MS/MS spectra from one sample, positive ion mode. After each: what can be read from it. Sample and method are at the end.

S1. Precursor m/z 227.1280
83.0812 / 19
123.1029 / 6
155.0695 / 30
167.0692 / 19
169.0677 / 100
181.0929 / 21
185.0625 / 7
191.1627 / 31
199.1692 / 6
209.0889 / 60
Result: Composition C12H19O4+; not identified further. A better scan would help confirm this. Much of the strong signal is not assigned to this ion. Retention time: 4.3 min.

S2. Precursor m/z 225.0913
165.0645 / 27
179.0844 / 5
183.1352 / 2
193.0458 / 3
197.0952 / 100 (C14H13O+ (CO lost))
207.1006 / 18
Result: Tentatively methyl 2-hydroxy-2,2-diphenylacetate, COC(=O)C(O)(c1ccccc1)c1ccccc1 (C15H14O3, [M+H-H2O]+). A better scan would help confirm this. Retention time: 4.4 min.
Chance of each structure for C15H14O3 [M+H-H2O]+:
0.63 methyl 2-hydroxy-2,2-diphenylacetate, COC(=O)C(O)(c1ccccc1)c1ccccc1
0.37 other

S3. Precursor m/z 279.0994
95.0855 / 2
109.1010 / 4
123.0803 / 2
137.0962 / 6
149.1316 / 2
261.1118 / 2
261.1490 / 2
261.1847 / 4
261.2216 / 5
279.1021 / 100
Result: Low-mass fragments fit 137.0962 C9H13O+, 123.0803 C8H11O+, 109.1010 C8H13+, 95.0855 C7H11+. Retention time: 4.4 min.

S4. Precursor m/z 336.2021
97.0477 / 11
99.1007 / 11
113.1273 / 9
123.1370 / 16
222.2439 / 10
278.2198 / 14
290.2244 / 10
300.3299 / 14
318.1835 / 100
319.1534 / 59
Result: Best ion formula, uncertain: C15H30NO7+. Another ion of the same compound would help confirm this. Retention time: 4.3 min.

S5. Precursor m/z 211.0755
105.0334 / 100 (C7H5O+)
123.0804 / 6
133.0285 / 21 (C8H5O2+ (C6H6 lost))
147.1170 / 11
151.0756 / 10
151.1118 / 31
165.1274 / 7
175.1120 / 6
193.1223 / 16
211.0743 / 8 (C14H11O2+ precursor)
Result: Likely formula C14H10O2 ([M+H]+, ion C14H11O2+). Retention time: 4.5 min.
Chance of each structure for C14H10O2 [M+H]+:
0.36 Benzil, O=C(C(=O)c1ccccc1)c1ccccc1
0.06 9,10-Dihydroxyanthracene, Oc1c2ccccc2c(O)c2ccccc12
0.58 other

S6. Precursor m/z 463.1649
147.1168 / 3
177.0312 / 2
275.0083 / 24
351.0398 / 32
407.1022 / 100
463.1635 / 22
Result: Mass differences fit C4H8 to 407.1022. Formula candidates: C20H33O8P2+, score 0.15. Retention time: 4.5 min.

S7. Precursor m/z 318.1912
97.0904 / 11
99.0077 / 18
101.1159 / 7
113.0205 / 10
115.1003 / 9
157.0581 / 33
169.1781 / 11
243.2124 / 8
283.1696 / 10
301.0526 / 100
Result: Composition C15H28NO6+; not identified further. A better scan would help confirm this. Much of the strong signal is not assigned to this ion. Retention time: 4.3 min.

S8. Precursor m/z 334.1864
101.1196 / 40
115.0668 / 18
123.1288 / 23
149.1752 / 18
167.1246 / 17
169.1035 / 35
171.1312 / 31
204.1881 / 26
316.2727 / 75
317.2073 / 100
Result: Composition C15H28NO7+; not identified further. A better scan would help confirm this. Retention time: 4.2 min.

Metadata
Source: Homo sapiens
Mass spectrometer: LTQ Velos ETD
This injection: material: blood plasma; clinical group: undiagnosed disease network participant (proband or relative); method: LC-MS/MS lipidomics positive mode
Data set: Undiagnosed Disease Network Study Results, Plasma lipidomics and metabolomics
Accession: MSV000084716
